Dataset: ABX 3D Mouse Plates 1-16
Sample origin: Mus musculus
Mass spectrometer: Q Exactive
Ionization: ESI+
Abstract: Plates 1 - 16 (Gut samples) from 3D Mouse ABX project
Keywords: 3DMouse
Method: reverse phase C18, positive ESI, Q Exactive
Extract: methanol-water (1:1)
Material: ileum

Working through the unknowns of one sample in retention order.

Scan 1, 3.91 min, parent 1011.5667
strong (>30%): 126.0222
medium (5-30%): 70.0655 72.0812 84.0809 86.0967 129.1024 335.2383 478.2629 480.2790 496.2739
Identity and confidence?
Small ions: 86.0967 C5H12N+, 84.0809 C5H10N+, 72.0812 C4H10N+, 70.0655 C4H8N+. Formula: undetermined. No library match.

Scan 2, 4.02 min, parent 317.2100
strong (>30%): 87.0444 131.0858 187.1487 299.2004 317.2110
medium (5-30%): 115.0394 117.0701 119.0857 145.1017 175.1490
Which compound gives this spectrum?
Ion formula probably C20H29O3+. Estimated probability 0.79.
Fragment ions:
  317.2110 C20H29O3+ precursor
  299.2004 C20H27O2+ loss of H2O
  187.1487 C14H19+
  175.1490 C13H19+
  145.1017 C11H13+
  131.0858 C10H11+
  119.0857 C9H11+
  117.0701 C9H9+
  115.0394 C5H7O3+
  87.0444 C4H7O2+

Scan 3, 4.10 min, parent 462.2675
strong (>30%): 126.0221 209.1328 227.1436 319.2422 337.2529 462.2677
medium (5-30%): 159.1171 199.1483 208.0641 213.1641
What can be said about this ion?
Ion formula probably C26H40NO4S+. Estimated probability 0.64.
Fragment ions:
  462.2677 C26H40NO4S+ precursor
  337.2529 C24H33O+
  319.2422 C24H31+
  227.1436 C16H19O+
  213.1641 C16H21+
  209.1328 C16H17+
  208.0641 C7H14NO4S+
  199.1483 C15H19+
  159.1171 C12H15+
  126.0221 C2H8NO3S+

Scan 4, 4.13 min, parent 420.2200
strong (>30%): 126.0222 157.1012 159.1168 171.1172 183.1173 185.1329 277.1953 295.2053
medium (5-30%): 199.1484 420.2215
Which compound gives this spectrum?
Tentative formulas, best first: C23H34NO4S+ 0.77; C26H31ClN3+ 0.15. If right, neutral C23H33NO4S, [M+H]+. Assuming C23H34NO4S+: fragments: 295.2053 C21H27O+, 277.1953 C21H25+, 199.1484 C15H19+, 185.1329 C14H17+, 183.1173 C14H15+, 171.1172 C13H15+, 159.1168 C12H15+, 157.1012 C12H13+, 126.0222 C2H8NO3S+. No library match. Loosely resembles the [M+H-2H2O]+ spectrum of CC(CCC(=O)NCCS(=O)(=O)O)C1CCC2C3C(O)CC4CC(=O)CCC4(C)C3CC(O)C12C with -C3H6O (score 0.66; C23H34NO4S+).

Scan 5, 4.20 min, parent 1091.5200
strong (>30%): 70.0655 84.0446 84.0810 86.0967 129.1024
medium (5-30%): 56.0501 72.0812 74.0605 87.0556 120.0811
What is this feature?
Small ions: 120.0811 C8H10N+, 87.0556 C3H7N2O+, 86.0967 C5H12N+, 84.0810 C5H10N+, 84.0446 C4H6NO+, 74.0605 C3H8NO+, 72.0812 C4H10N+, 70.0655 C4H8N+, 56.0501 C3H6N+. Formula: undetermined. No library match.

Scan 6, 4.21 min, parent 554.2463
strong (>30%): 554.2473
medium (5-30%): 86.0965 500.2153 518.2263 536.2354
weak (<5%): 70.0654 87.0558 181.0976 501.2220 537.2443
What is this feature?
Losses from the precursor: H2O to 536.2354, 2 H2O to 518.2263, 3 H2O to 500.2153. Small ions: 87.0558 C3H7N2O+, 86.0965 C5H12N+, 70.0654 C4H8N+. Tentative formulas, best first: C27H37N3NaO8+ 0.12. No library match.

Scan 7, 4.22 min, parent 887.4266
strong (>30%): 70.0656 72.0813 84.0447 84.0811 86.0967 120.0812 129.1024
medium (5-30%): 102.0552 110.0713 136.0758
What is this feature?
Small ions: 136.0758 C8H10NO+, 120.0812 C8H10N+, 110.0713 C5H8N3+, 102.0552 C4H8NO2+, 86.0967 C5H12N+, 84.0811 C5H10N+, 84.0447 C4H6NO+, 72.0813 C4H10N+, 70.0656 C4H8N+. Formula: undetermined. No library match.

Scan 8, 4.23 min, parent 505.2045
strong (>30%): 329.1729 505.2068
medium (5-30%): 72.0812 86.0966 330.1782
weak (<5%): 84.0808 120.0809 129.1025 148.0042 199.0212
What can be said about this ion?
Losses from the precursor: C6H8O6 to 329.1729. Small ions: 86.0966 C5H12N+, 72.0812 C4H10N+. Formula: undetermined. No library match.

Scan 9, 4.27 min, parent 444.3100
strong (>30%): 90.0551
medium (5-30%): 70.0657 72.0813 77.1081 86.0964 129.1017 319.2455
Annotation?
Ion formula probably C27H42NO4+. A better scan would help confirm this. Estimated probability 0.84.
Possible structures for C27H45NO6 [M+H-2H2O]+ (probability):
  Ala-aMCA, CC(NC(=O)CCC(C)C1CCC2C3C(O)C(O)C4CC(O)CCC4(C)C3CCC12C)C(=O)O (in silico) (0.16)
  something else (0.84)
Fragment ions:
  90.0551 C3H8NO2+
  86.0964 C5H12N+
  72.0813 C4H10N+
  70.0657 C4H8N+

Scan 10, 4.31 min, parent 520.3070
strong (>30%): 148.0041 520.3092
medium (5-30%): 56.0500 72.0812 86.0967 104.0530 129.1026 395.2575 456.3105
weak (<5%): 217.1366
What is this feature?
Likely formula C27H47NO5S ([M+Na]+, ion C27H47NNaO5S+). Estimated probability 0.78.
Possible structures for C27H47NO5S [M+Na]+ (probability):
  CC1CCC2(C)C(C1)CC(O)C1C2CCC2(C)C(C(C)CCC(=O)NCCS(=O)(=O)O)CCC12 (0.08)
  CC(CCC(=O)NCCS(=O)(=O)O)C1CCC2C1(C)CCC1C3(C)CCCCC3CC(O)C12C (0.07)
  COC1CCC2(C)C(CCC3C2CCC2(C)C(C(C)CCC(=O)NCCS(=O)(=O)O)CCC32)C1 (in silico) (0.07)
  CC(CCCC(=O)NCCS(=O)(=O)O)C1CCC2C3CCC4CC(O)CCC4(C)C3CCC12C (in silico) (0.04)
  CC(CC(C)C1CCC2C3CCC4CC(O)CCC4(C)C3CCC12C)C(=O)NCCS(=O)(=O)O (0.04)
  something else (0.70)
Fragment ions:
  520.3092 C27H47NNaO5S+ precursor
  104.0530 C4H10NS+
  86.0967 C5H12N+
  72.0812 C4H10N+
  56.0500 C3H6N+

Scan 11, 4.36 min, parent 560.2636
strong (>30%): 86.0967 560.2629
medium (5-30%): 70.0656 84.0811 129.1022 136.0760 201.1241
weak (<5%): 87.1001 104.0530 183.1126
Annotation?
Small ions: 136.0760 C8H10NO+, 86.0967 C5H12N+, 84.0811 C5H10N+, 70.0656 C4H8N+. Formula: undetermined. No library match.

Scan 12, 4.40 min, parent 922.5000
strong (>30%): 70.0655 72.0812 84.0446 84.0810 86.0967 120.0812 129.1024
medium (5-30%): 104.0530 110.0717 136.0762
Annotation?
Small ions: 136.0762 C8H10NO+, 120.0812 C8H10N+, 86.0967 C5H12N+, 84.0810 C5H10N+, 84.0446 C4H6NO+, 72.0812 C4H10N+, 70.0655 C4H8N+. Formula: undetermined. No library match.

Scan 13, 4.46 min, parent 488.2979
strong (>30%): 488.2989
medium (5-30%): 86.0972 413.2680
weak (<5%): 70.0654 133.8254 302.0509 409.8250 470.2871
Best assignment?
[M+Na]+ of C26H43NO6; probably glycocholic acid, CC(CCC(=O)NCC(=O)O)C1CCC2C3C(O)CC4CC(O)CCC4(C)C3CC(O)C12C or a near isomer. Likely class: Steroids and steroid derivatives. Estimated probability 0.77.
Fragment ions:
  488.2989 C26H43NNaO6+ precursor
  470.2871 C26H41NNaO5+ loss of H2O
  413.2680 C24H38NaO4+ loss of C2H5NO2
  86.0972 C5H12N+
  70.0654 C4H8N+

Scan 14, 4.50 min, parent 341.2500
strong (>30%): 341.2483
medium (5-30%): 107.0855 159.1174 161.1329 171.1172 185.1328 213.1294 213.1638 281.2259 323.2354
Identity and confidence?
Small ions: 159.1174 C12H15+, 107.0855 C8H11+. Formula: undetermined. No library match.

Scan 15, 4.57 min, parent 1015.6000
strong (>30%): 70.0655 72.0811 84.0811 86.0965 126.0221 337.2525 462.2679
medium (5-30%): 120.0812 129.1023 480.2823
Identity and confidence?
Small ions: 120.0812 C8H10N+, 86.0965 C5H12N+, 84.0811 C5H10N+, 72.0811 C4H10N+, 70.0655 C4H8N+. Formula: undetermined. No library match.

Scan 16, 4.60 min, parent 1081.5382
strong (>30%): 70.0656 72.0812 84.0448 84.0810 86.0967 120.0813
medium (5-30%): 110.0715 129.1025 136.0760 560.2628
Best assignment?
Small ions: 136.0760 C8H10NO+, 120.0813 C8H10N+, 110.0715 C5H8N3+, 86.0967 C5H12N+, 84.0810 C5H10N+, 84.0448 C4H6NO+, 72.0812 C4H10N+, 70.0656 C4H8N+. Formula: undetermined. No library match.

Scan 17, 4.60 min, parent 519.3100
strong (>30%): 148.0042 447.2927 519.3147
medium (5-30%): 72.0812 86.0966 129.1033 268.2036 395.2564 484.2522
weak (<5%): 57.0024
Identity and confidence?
Small ions: 86.0966 C5H12N+, 72.0812 C4H10N+. Formula: undetermined. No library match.

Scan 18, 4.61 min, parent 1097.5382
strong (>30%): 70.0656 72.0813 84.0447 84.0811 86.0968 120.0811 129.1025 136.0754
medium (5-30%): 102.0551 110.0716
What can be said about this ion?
Small ions: 120.0811 C8H10N+, 102.0551 C4H8NO2+, 86.0968 C5H12N+, 84.0811 C5H10N+, 84.0447 C4H6NO+, 72.0813 C4H10N+, 70.0656 C4H8N+. Formula: undetermined. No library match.

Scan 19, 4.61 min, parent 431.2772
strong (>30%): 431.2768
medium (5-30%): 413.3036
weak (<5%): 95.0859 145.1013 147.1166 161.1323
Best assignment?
Ion formula probably C24H40NaO5+. Likely class: Steroids and steroid derivatives. Estimated probability 0.69.
Fragment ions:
  431.2768 C24H40NaO5+ precursor
  161.1323 C12H17+
  147.1166 C11H15+
  145.1013 C11H13+
  95.0859 C7H11+

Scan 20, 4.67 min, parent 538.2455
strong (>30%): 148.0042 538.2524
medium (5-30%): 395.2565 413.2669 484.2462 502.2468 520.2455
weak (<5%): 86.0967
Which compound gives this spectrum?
Tentative formulas, best first: C25H41NNaO8S+ 0.11. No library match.

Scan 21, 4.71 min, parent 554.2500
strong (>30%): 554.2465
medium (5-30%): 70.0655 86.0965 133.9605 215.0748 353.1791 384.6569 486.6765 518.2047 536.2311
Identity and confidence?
Small ions: 86.0965 C5H12N+, 70.0655 C4H8N+. Formula: undetermined. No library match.

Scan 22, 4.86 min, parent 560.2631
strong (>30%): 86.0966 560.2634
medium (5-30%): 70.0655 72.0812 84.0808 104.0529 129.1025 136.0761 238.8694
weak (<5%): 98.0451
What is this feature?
Small ions: 136.0761 C8H10NO+, 86.0966 C5H12N+, 84.0808 C5H10N+, 72.0812 C4H10N+, 70.0655 C4H8N+. Tentative formulas, best first: C25H42N3O9S+ 0.08. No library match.

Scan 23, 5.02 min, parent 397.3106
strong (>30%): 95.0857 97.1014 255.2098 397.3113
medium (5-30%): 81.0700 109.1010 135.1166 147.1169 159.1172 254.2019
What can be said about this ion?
Composition C27H41O2+; not identified further. Estimated probability 1.00.
Fragment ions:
  397.3113 C27H41O2+ precursor
  159.1172 C12H15+
  147.1169 C11H15+
  135.1166 C10H15+
  109.1010 C8H13+
  97.1014 C7H13+
  95.0857 C7H11+
  81.0700 C6H9+

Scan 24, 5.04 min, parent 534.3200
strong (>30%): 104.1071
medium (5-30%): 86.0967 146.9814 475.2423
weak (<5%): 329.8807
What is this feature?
A weak lead: LPC 16:0;O, C24H50NO8P, [M+Na]+. Estimated probability 0.97.
Fragment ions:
  475.2423 C21H41NaO8P+ loss of C3H9N
  146.9814 C2H5NaO4P+
  104.1071 C5H14NO+
  86.0967 C5H12N+

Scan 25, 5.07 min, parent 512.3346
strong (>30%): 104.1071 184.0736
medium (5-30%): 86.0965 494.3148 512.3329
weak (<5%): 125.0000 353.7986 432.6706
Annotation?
A weak lead: LPC 16:0;O, C24H50NO8P, [M+H]+. Estimated probability 0.98.
Fragment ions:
  512.3329 C24H51NO8P+ precursor
  184.0736 C5H15NO4P+
  104.1071 C5H14NO+
  86.0965 C5H12N+

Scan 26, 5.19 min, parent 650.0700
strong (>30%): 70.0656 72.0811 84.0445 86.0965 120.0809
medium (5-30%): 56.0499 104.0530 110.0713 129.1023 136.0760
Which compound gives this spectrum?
Small ions: 136.0760 C8H10NO+, 120.0809 C8H10N+, 110.0713 C5H8N3+, 86.0965 C5H12N+, 84.0445 C4H6NO+, 72.0811 C4H10N+, 70.0656 C4H8N+, 56.0499 C3H6N+. Formula: undetermined. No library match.

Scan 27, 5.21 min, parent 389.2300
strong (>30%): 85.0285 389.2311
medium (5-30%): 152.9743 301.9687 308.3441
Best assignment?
Likely formula C21H34O5 ([M+Na]+, ion C21H34NaO5+). A better scan would help confirm this. Estimated probability 0.75.
Possible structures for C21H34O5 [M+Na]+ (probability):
  Cortolone, CC12CCC(O)CC1CCC1C2C(=O)CC2(C)C1CCC2(O)C(O)CO (0.35)
  COC1CC2(CCC3(O2)C(C)C(=O)CC2C(C)(C)C(O)CCC23C)CO1 (0.03)
  something else (0.62)
Fragment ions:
  389.2311 C21H34NaO5+ precursor
  85.0285 C4H5O2+

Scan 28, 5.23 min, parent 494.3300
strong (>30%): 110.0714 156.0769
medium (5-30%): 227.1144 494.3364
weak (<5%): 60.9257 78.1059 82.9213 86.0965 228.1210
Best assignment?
Small ions: 156.0769 C6H10N3O2+, 110.0714 C5H8N3+. Formula: undetermined. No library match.

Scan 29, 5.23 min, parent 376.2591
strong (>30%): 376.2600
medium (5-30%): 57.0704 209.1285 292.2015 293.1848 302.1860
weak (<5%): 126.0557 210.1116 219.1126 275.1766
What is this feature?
Likely CC(C)(C)C(=O)Nc1cc(NC(=O)C(C)(C)C)cc(NC(=O)C(C)(C)C)c1 (C21H33N3O3, [M+H]+). Estimated probability 0.73.
Possible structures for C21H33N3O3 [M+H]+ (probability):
  CC(C)(C)C(=O)Nc1cc(NC(=O)C(C)(C)C)cc(NC(=O)C(C)(C)C)c1 (0.73)
  something else (0.27)
Fragment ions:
  376.2600 C21H34N3O3+ precursor
  302.1860 C17H24N3O2+ loss of C4H10O
  292.2015 C16H26N3O2+ (*Nc1cc(NC(=O)C(C)(C)C)cc(NC(=O)C(C)(C)C)c1)
  275.1766 C16H23N2O2+ (*c1cc(NC(=O)C(C)(C)C)cc(NC(=O)C(C)(C)C)c1)
  219.1126 C12H15N2O2+
  209.1285 C11H17N2O2+
  126.0557 C6H8NO2+
  57.0704 C4H9+ (*C(C)(C)C)

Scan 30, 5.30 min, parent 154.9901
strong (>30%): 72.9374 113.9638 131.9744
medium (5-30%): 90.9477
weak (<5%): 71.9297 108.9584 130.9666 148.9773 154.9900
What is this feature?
Likely inorganic or metal-containing ion. Estimated probability 0.80.
